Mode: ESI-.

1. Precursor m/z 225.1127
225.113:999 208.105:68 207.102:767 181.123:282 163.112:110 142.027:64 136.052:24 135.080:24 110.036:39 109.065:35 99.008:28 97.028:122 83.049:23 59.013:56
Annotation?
Mass differences fit H2O to 207.102, CO2 to 181.123. Ion formula probably C12H17O4-. This spectrum alone may not be enough to confirm it. Collision energy 27.5.

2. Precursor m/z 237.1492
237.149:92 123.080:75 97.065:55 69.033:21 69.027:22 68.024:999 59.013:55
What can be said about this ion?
Ion formula probably C14H21O3-. Some main peaks are unassigned, so the spectrum may be mixed. Collision energy 27.5.

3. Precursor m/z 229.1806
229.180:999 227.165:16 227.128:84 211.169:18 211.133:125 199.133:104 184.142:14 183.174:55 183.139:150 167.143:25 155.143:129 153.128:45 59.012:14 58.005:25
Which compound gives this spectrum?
Mass differences fit C2H6O to 183.139. Ion formula probably C13H25O3-. Collision energy 27.5.

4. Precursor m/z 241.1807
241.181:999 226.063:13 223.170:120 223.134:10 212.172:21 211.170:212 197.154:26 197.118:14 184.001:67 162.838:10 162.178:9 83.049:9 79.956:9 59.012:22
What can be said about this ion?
Mass differences fit H2O to 223.170, CH2O to 211.170. No confident formula. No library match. Collision energy 27.5.

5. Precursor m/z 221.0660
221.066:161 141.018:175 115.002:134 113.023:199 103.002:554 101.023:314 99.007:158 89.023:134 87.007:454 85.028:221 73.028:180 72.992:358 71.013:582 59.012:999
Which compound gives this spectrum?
Mass differences fit C5H8O4 to 89.023, C6H10O5 to 59.012. Ion formula probably C8H13O7-. Collision energy 27.5.

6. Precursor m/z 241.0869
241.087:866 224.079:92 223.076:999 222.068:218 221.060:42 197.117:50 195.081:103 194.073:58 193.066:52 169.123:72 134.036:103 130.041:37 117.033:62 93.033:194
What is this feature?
Mass differences fit H2O to 223.076, CH2O2 to 195.081. Peaks explained: 195.081 C14H11O-, 193.066 C14H9O-. The ion is C15H13O3-. Collision energy 27.5.

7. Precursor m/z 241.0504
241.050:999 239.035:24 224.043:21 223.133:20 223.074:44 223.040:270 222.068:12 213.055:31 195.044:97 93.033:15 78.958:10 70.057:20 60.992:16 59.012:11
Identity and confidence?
Mass differences fit H2O to 223.040, CO to 213.055, CH2O2 to 195.044. The ion is C14H9O4-. Collision energy 27.5.

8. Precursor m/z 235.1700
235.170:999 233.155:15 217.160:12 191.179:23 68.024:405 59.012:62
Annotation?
The ion is C15H23O2-. Collision energy 27.5.

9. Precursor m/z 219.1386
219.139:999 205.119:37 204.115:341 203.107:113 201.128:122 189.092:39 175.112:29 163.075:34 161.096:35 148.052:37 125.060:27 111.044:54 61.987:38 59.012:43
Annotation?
Mass differences fit H2O to 201.128. Low-mass fragments fit 148.052 C7H6N3O-. No confident formula. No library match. Collision energy 27.5.

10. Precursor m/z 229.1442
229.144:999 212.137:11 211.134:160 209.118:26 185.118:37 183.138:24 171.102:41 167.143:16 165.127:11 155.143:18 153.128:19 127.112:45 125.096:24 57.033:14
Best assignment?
Mass differences fit H2O to 211.134. Formula candidates: C12H21O4-, score 0.94. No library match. Collision energy 27.5.

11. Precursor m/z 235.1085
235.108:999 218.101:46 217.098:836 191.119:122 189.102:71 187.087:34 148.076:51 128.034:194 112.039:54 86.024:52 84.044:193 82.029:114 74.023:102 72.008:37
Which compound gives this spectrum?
Mass differences fit H2O to 217.098, CO2 to 191.119. Ion formula probably C12H15N2O3-. Collision energy 27.5.

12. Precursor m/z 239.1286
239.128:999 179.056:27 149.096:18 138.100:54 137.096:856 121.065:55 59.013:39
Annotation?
Ion formula probably C13H19O4-. This spectrum alone may not be enough to confirm it. Collision energy 27.5.

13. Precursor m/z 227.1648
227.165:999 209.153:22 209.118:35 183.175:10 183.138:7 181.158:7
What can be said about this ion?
Mass differences fit CO2 to 183.175. Ion formula probably C13H23O3-. Collision energy 27.5.

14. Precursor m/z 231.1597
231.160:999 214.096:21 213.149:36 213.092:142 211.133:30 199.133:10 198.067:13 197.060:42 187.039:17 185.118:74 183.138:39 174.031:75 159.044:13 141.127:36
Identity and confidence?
Mass differences fit H2O to 213.149, C2H6O to 185.118. No confident formula. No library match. Collision energy 27.5.

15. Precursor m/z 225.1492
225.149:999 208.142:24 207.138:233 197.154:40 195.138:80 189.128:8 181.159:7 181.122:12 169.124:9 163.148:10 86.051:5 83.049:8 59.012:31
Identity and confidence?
Mass differences fit H2O to 207.138, CO to 197.154, CH2O to 195.138. No confident formula. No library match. Collision energy 27.5.

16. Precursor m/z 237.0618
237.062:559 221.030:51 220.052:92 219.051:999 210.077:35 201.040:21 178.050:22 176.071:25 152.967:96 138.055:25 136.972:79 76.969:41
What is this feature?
Mass differences fit H2O to 219.051. Formula candidates: C8H13O8-, score 0.94. The first would be C8H14O8 as [M-H]-. Under C8H13O8-: peaks explained: 219.051 C8H11O7-, 152.967 C2HO8-. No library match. Collision energy 27.5.

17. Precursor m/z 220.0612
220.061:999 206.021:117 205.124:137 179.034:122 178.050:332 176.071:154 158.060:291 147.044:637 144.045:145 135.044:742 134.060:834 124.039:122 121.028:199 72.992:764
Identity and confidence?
Mass differences fit C2H2O to 178.050, CO2 to 176.071, C3H2O3 to 134.060. No confident formula. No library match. Collision energy 27.5.

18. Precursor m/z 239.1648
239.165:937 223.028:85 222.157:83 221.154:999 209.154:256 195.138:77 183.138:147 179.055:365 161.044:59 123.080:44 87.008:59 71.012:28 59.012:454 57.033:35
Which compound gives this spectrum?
Mass differences fit H2O to 221.154, CH2O to 209.154. No confident formula. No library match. Collision energy 27.5.

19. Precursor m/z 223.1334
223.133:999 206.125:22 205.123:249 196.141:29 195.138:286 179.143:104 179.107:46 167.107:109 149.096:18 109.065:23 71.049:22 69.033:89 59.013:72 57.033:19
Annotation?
Mass differences fit H2O to 205.123, CO to 195.138, CO2 to 179.143. No confident formula. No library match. Collision energy 27.5.

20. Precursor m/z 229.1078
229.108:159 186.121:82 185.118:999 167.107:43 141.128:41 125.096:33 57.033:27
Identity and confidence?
Mass differences fit CO2 to 185.118. Ion formula probably C11H17O5-. This spectrum alone may not be enough to confirm it. Collision energy 27.5.

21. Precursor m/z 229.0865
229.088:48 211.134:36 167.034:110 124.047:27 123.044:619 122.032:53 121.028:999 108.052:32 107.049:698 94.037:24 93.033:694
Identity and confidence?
Ion formula probably C14H13O3-. Collision energy 27.5.

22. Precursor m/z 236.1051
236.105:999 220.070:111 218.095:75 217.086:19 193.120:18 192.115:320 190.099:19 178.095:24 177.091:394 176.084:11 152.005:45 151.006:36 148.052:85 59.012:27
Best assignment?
Mass differences fit H2O to 218.095, CO2 to 192.115. No confident formula. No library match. Collision energy 27.5.

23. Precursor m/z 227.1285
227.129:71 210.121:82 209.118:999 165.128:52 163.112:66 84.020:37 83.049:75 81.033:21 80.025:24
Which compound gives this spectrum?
Mass differences fit H2O to 209.118. Ion formula probably C12H19O4-. This spectrum alone may not be enough to confirm it. Collision energy 27.5.

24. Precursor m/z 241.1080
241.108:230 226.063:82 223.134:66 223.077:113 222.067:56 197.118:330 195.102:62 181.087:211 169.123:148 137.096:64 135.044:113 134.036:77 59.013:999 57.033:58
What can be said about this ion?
Mass differences fit CO2 to 197.118, C2H4O2 to 181.087. Ion formula probably C12H17O5-. This spectrum alone may not be enough to confirm it. Collision energy 27.5.

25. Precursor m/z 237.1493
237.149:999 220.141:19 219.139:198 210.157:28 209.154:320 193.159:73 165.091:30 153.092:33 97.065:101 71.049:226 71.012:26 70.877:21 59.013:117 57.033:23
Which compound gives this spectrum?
Mass differences fit H2O to 219.139, CO to 209.154, CO2 to 193.159. No confident formula. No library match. Collision energy 27.5.

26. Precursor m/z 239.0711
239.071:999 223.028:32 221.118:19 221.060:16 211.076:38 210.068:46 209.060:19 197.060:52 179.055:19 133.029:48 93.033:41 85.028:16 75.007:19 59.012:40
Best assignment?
Mass differences fit H2O to 221.060, CO to 211.076, C2H2O to 197.060. The ion is C15H11O3-. Collision energy 27.5.

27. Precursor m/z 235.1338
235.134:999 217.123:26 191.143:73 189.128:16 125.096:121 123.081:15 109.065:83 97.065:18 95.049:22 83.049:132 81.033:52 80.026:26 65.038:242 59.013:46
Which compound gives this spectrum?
Mass differences fit H2O to 217.123, CO2 to 191.143. The ion is C14H19O3-. Collision energy 27.5.

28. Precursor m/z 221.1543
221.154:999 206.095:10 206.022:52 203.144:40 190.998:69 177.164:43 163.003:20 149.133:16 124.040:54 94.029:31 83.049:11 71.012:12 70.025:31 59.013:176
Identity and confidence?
Mass differences fit H2O to 203.144, CO2 to 177.164. No confident formula. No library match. Collision energy 27.5.

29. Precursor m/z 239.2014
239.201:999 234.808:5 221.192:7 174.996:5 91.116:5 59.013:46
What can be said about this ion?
Mass differences fit H2O to 221.192. The ion is C15H27O2-. Collision energy 27.5.

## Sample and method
Organism listed for the study: Cucurbita moschata
Instrument: Q Exactive
Study: Reference metabolome of Cucurbita moschata, several tissues, redundant spectra removed
